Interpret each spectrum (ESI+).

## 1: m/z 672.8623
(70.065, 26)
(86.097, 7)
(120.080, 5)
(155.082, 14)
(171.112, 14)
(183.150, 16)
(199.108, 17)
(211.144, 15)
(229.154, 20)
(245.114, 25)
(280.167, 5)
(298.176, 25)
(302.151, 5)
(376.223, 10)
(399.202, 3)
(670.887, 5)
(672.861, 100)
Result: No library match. No formula scored well. By mass alone: 120.080 C8H10N+, 86.097 C5H12N+, 70.065 C4H8N+. Retention time: 6.8 min.

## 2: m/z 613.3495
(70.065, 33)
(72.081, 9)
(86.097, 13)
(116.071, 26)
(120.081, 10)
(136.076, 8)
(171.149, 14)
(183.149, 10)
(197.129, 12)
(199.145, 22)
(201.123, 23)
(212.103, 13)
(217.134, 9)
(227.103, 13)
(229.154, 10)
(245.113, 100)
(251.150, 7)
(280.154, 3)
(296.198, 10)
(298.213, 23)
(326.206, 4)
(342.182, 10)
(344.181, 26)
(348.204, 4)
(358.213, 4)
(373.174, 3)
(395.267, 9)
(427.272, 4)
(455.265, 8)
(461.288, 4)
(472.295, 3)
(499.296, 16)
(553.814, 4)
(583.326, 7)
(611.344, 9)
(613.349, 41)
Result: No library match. No formula scored well. By mass alone: 120.081 C8H10N+, 116.071 C5H10NO2+, 86.097 C5H12N+, 72.081 C4H10N+, 70.065 C4H8N+. Retention time: 6.8 min.

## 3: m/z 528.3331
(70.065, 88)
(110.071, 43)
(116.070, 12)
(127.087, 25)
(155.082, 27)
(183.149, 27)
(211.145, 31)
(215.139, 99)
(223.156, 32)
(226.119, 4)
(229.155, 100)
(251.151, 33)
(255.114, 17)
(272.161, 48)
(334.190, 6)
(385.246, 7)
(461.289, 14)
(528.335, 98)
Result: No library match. No formula scored well. By mass alone: 127.087 C6H11N2O+, 116.070 C5H10NO2+, 70.065 C4H8N+. Retention time: 6.9 min.

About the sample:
Acquired on: impact II
Study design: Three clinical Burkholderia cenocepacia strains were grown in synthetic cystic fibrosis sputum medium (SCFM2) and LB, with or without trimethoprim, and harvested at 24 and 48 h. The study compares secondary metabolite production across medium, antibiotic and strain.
This injection: dose: 30 uM; extract: C18 solid-phase extraction; run type: medium control; medium: LB; time: 48 h
Study: Burkholderia trimethoprim SCFM2vsLB
